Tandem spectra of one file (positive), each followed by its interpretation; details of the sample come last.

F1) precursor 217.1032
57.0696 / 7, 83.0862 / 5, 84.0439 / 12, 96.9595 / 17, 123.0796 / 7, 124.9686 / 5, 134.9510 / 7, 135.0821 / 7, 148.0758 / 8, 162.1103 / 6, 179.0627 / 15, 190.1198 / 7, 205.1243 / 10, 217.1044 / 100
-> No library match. Formula: undetermined. Low-mass fragments fit 83.0862 C6H11+, 57.0696 C4H9+. RT 24.0 min.

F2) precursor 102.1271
51.0231 / 5, 57.0442 / 4, 57.0571 / 3, 58.0647 / 100 "C3H8N+ (loss of C3H8)", 59.0689 / 8, 60.0438 / 12, 60.0806 / 9 "C3H10N+ (loss of C3H6)", 62.0154 / 9, 72.0807 / 22 "C4H10N+ (loss of C2H6)", 74.0964 / 65 "C4H12N+ (loss of C2H4)", 75.0995 / 6, 77.0382 / 5, 87.0782 / 3, 102.1283 / 85 "precursor"
-> [M+H]+ of C6H15N; best candidate, uncertain: Triethylamine, CCN(CC)CC. Likely class: Organonitrogen compounds. RT 25.7 min.
Ranked candidates for C6H15N [M+H]+: Triethylamine, CCN(CC)CC (0.62); other (0.38)

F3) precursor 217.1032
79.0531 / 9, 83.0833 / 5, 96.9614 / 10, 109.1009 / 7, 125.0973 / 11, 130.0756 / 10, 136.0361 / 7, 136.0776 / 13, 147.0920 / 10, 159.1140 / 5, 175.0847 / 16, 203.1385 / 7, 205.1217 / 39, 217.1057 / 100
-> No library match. Formula: undetermined. RT 25.1 min.

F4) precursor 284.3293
57.0687 / 6, 60.0805 / 13 "C3H10N+", 61.0760 / 1, 62.9897 / 1, 71.0862 / 2 "C5H11+", 85.0265 / 1, 88.0745 / 1, 106.0858 / 1, 133.1009 / 1, 202.9967 / 1, 213.0701 / 1, 240.2298 / 1, 245.2215 / 1, 284.3318 / 100 "precursor"
-> [M]+ of C19H42N; probably cetrimonium, CCCCCCCCCCCCCCCC[N+](C)(C)C or a near isomer. Likely class: Organonitrogen compounds. A better scan would help confirm this. RT 25.5 min.
Ranked candidates for C19H42N [M]+: cetrimonium, CCCCCCCCCCCCCCCC[N+](C)(C)C (0.83); other (0.17)

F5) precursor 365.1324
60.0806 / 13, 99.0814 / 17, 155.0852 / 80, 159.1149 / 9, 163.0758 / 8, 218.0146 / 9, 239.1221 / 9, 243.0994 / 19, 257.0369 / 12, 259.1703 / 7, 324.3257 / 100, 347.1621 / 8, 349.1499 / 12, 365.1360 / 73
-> Best ion formula, uncertain: C20H22NaO5+. A better scan would help confirm this. RT 25.3 min.

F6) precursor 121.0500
52.0168 / 2, 55.0539 / 2, 67.0284 / 13 "C3H3N2+ (loss of C2H2N2)", 67.0415 / 3, 77.0378 / 1, 79.0540 / 2, 80.0490 / 2, 81.0512 / 1, 94.0402 / 33 "C4H4N3+ (loss of HCN)", 94.0642 / 2, 95.0412 / 3, 96.0560 / 1, 107.0597 / 4, 121.0511 / 100 "precursor"
-> [M+H]+ of C5H4N4; best candidate, uncertain: Purine, c1ncc2nc[nH]c2n1. A better scan would help confirm this. RT 25.4 min.
Ranked candidates for C5H4N4 [M+H]+: Purine, c1ncc2nc[nH]c2n1 (0.66); 2,4,7,8-tetrazabicyclo[4.2.1]nona-1(8),2,4,6(9)-tetraene, C1=NC=Nc2cc1[nH]n2 (0.03); other (0.31)

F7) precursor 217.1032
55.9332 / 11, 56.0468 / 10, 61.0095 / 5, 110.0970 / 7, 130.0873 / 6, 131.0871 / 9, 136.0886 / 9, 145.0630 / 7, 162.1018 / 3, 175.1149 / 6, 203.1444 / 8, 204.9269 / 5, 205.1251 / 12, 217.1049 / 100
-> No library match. Formula: undetermined. RT 25.4 min.

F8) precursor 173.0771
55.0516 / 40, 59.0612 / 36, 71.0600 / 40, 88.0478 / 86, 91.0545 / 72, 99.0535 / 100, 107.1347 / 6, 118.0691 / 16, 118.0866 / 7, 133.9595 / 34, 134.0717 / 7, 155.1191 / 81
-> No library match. Formula: undetermined. Low-mass fragments fit 59.0612 C2H7N2+. RT 23.7 min.

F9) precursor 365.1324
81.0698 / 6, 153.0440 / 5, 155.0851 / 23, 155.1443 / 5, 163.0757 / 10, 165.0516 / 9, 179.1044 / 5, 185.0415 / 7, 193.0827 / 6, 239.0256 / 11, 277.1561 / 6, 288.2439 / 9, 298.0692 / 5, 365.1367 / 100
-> Best ion formula, uncertain: C20H22NaO5+. RT 23.9 min.

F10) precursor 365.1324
60.9873 / 5, 87.0545 / 10, 97.1021 / 4 "C7H13+", 101.0602 / 8 "C5H9O2+", 114.0898 / 7, 139.0765 / 4, 155.0854 / 100 "C12H11+", 199.1143 / 13, 205.1243 / 6, 212.9970 / 8, 239.0267 / 4, 240.0315 / 8, 248.1644 / 5, 365.1375 / 63 "precursor"
-> Best ion formula, uncertain: C20H22NaO5+. A better scan would help confirm this. RT 24.4 min.

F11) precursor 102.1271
51.0219 / 3, 58.0646 / 100 "C3H8N+ (loss of C3H8)", 61.0402 / 10, 72.0806 / 6 "C4H10N+ (loss of C2H6)", 74.0965 / 42 "C4H12N+ (loss of C2H4)", 88.0750 / 3, 102.1274 / 53 "precursor"
-> [M+H]+ of C6H15N; best candidate, uncertain: Triethylamine, CCN(CC)CC. Likely class: Organonitrogen compounds. RT 23.2 min.
Ranked candidates for C6H15N [M+H]+: Triethylamine, CCN(CC)CC (0.62); other (0.38)

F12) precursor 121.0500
52.0193 / 1, 67.0283 / 8 "C3H3N2+ (loss of C2H2N2)", 69.0350 / 1, 70.0643 / 5, 80.0489 / 3, 82.0659 / 2, 83.0613 / 4, 94.0403 / 31 "C4H4N3+ (loss of HCN)", 95.0688 / 3, 97.0749 / 2, 110.0816 / 1, 121.0513 / 100 "precursor"
-> [M+H]+ of C5H4N4; best candidate, uncertain: Purine, c1ncc2nc[nH]c2n1. A better scan would help confirm this. RT 23.8 min.
Ranked candidates for C5H4N4 [M+H]+: Purine, c1ncc2nc[nH]c2n1 (0.52); 2,4,7,8-tetrazabicyclo[4.2.1]nona-1(8),2,4,6(9)-tetraene, C1=NC=Nc2cc1[nH]n2 (0.10); 2-(1H-azirin-2-yl)-1,3,5-triazine, C1=C(c2ncncn2)N1 (0.03); other (0.35)

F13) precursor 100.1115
55.0538 / 12 "C4H7+ (loss of C2H7N)", 56.0490 / 23 "C3H6N+ (loss of C3H8)", 57.0574 / 18, 58.0647 / 96 "C3H8N+ (loss of C3H6)", 60.0440 / 100, 60.0806 / 10 "C3H10N+ (loss of C3H4)", 61.0424 / 7, 71.0623 / 10, 72.0807 / 17 "C4H10N+ (loss of C2H4)", 73.0879 / 3, 74.0967 / 52 "C4H12N+ (loss of C2H2)", 100.1126 / 63 "precursor"
-> C6H14N+; most likely C6H13N as [M+H]+. No structure assigned. RT 23.4 min.

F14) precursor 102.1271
57.0572 / 6, 58.0646 / 100 "C3H8N+ (loss of C3H8)", 58.9366 / 3, 60.0805 / 5 "C3H10N+ (loss of C3H6)", 72.0812 / 38 "C4H10N+ (loss of C2H6)", 74.0962 / 52 "C4H12N+ (loss of C2H4)", 75.0992 / 12, 77.0377 / 4, 79.0562 / 6, 87.0877 / 4, 102.1284 / 60 "precursor"
-> [M+H]+ of C6H15N; best candidate, uncertain: Triethylamine, CCN(CC)CC. Likely class: Organonitrogen compounds. RT 24.7 min.
Ranked candidates for C6H15N [M+H]+: Triethylamine, CCN(CC)CC (0.62); other (0.38)

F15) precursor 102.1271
58.0646 / 100 "C3H8N+ (loss of C3H8)", 59.0696 / 6, 60.0429 / 17, 60.0618 / 8, 60.0805 / 12 "C3H10N+ (loss of C3H6)", 61.0461 / 10, 62.0480 / 3, 63.0217 / 7, 72.0806 / 16 "C4H10N+ (loss of C2H6)", 74.0962 / 63 "C4H12N+ (loss of C2H4)", 75.0998 / 18, 77.0390 / 18, 78.0451 / 10, 102.1282 / 78 "precursor"
-> Best ion formula, uncertain: C6H16N+. The call may need more than this one scan. RT 23.6 min.
Ranked candidates for C6H15N [M+H]+: Triethylamine, CCN(CC)CC (0.39); other (0.61)

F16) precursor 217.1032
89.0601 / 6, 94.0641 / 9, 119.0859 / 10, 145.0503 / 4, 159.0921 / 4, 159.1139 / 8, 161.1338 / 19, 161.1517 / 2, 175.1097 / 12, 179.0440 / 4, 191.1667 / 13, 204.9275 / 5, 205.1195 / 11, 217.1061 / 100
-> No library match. Formula: undetermined. Low-mass fragments fit 119.0859 C9H11+, 89.0601 C4H9O2+. Possible markers: 89.0601 (polyethylene glycol unit). RT 26.0 min.

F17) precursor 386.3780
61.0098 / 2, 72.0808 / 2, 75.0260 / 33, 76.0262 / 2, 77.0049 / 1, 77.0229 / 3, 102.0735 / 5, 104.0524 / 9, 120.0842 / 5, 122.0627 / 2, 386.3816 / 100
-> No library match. Candidate ion formulas, none certain: C24H52NS+ 0.16. Low-mass fragments fit 77.0229 C2H5O3+, 72.0808 C4H10N+. RT 24.8 min.

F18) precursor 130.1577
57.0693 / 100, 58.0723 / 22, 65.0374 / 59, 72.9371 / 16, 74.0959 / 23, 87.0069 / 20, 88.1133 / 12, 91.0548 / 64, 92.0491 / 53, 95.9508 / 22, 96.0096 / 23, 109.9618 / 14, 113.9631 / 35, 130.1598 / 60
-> Best ion formula, uncertain: C8H20N+. A better scan would help confirm this. Much of the strong signal is not assigned to this ion. RT 23.8 min.

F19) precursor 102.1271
58.0645 / 100 "C3H8N+ (loss of C3H8)", 59.0720 / 3, 60.0797 / 20, 72.0809 / 11 "C4H10N+ (loss of C2H6)", 74.0963 / 34 "C4H12N+ (loss of C2H4)", 75.0995 / 3, 77.0377 / 10, 102.1285 / 53 "precursor"
-> [M+H]+ of C6H15N; best candidate, uncertain: Triethylamine, CCN(CC)CC. Likely class: Organonitrogen compounds. RT 25.3 min.
Ranked candidates for C6H15N [M+H]+: Triethylamine, CCN(CC)CC (0.63); other (0.37)

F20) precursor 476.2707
79.0531 / 4, 90.0626 / 4, 120.9651 / 7, 164.0083 / 6 "C2H8NNaO4P+", 313.2746 / 12 "C19H37O3+ (loss of C2H7NNaO4P)", 353.2637 / 5, 415.2222 / 14 "C19H37NaO6P+ (loss of C2H7NO)", 433.2329 / 100 "C19H39NaO7P+ (loss of C2H5N)", 434.2363 / 28, 435.2383 / 6, 437.1917 / 12, 458.2659 / 4
-> Likely the lipid LPE 16:0 (C21H44NO7P, [M+Na]+). This ion alone may not settle the call. RT 24.6 min.

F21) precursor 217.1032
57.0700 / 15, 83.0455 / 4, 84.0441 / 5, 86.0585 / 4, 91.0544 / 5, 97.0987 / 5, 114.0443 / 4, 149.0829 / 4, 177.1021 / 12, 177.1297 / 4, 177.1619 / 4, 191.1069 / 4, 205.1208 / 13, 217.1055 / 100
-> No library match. Formula: undetermined. Low-mass fragments fit 91.0544 C7H7+, 57.0700 C4H9+. Possible markers: 91.0544 (benzyl or tropylium). RT 24.6 min.

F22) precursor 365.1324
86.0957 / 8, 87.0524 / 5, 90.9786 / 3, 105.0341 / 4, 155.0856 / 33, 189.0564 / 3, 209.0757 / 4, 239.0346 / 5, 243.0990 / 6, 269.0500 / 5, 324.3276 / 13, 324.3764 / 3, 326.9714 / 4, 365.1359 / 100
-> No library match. Formula: undetermined. Low-mass fragments fit 155.0856 C12H11+, 86.0957 C5H12N+. Possible markers: 86.0957 (leucine or isoleucine immonium). RT 25.8 min.

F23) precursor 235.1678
55.0156 / 7, 57.0697 / 100 "C4H9+ (loss of C11H14O2)", 81.0702 / 8 "C6H9+ (loss of C9H14O2)", 83.0469 / 8, 97.0271 / 8, 107.0850 / 13 "C8H11+ (loss of C7H12O2)", 111.0447 / 39 "C6H7O2+ (loss of C9H16)", 111.0813 / 8 "C7H11O+ (loss of C8H12O)", 135.0460 / 24, 147.0822 / 10, 151.1123 / 9 "C10H15O+ (loss of C5H8O)", 179.1064 / 40 "C11H15O2+ (loss of C4H8)", 180.1105 / 8, 235.1689 / 66 "precursor"
-> C15H23O2+; most likely C15H22O2 as [M+H]+. No structure assigned. RT 25.2 min.
Ranked candidates for C15H22O2 [M+H]+: 3,5-Di-tert-butylsalicylaldehyde, CC(C)(C)c1cc(C=O)c(O)c(C(C)(C)C)c1 (0.14); 3,5-Ditert-butyl-4-hydroxybenzaldehyde, CC(C)(C)c1cc(C=O)cc(C(C)(C)C)c1O (0.07); Petasol, C=C(C)C1CC2(C)C(=CC1=O)CCC(O)C2C (0.05); other (0.74)

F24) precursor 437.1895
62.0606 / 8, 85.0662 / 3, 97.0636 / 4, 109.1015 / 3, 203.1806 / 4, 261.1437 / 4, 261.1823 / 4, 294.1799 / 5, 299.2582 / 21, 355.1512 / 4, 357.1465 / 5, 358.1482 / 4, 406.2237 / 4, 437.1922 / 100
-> Best ion formula, uncertain: C24H30NaO6+. RT 23.1 min.

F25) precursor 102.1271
53.0389 / 4, 58.0647 / 100 "C3H8N+ (loss of C3H8)", 60.0430 / 4, 60.0793 / 8, 61.0473 / 14, 72.0806 / 12 "C4H10N+ (loss of C2H6)", 74.0966 / 40 "C4H12N+ (loss of C2H4)", 79.0533 / 13, 102.1280 / 68 "precursor"
-> [M+H]+ of C6H15N; best candidate, uncertain: Triethylamine, CCN(CC)CC. Likely class: Organonitrogen compounds. RT 24.3 min.
Ranked candidates for C6H15N [M+H]+: Triethylamine, CCN(CC)CC (0.62); other (0.38)

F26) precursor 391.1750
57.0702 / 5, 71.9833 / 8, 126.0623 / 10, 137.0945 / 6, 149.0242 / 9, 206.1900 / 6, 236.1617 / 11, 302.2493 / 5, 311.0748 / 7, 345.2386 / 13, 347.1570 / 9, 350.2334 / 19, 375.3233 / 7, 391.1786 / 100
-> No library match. Formula: undetermined. Low-mass fragments fit 57.0702 C4H9+. RT 24.7 min.

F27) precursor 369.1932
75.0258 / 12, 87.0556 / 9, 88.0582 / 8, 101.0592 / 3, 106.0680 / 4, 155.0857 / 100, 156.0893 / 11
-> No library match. Formula: undetermined. Low-mass fragments fit 155.0857 C12H11+, 87.0556 C3H7N2O+. RT 24.2 min.

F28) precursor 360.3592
58.0644 / 4 "C3H8N+", 119.0859 / 100 "C9H11+", 120.0883 / 14, 240.2689 / 20 "C16H34N+ (loss of C9H12)", 241.2719 / 4, 360.3624 / 15 "precursor"
-> Composition C25H46N+; not identified further. Likely class: Benzene and substituted derivatives. A better scan would help confirm this. RT 25.1 min.

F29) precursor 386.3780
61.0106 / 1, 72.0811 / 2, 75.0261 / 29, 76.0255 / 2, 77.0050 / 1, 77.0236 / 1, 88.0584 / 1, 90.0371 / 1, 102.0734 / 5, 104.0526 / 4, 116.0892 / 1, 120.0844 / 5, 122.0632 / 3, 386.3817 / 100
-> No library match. Candidate ion formulas, none certain: C24H52NS+ 0.21. Low-mass fragments fit 72.0811 C4H10N+. RT 25.4 min.

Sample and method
Organism: Streptomyces sp.
Preparation in this study: Extracts of broth and mycelium from cultures in medium A and GYM, some with XAD resin; Agilent 6550 Q-TOF LC-MS; data converted to mzXML.
Strain: CBMAI 2043
Material: culture broth
Extract: XAD resin adsorption
Medium: GYM
Data set: Endophytic Streptomyces sp. CBMAI 2043
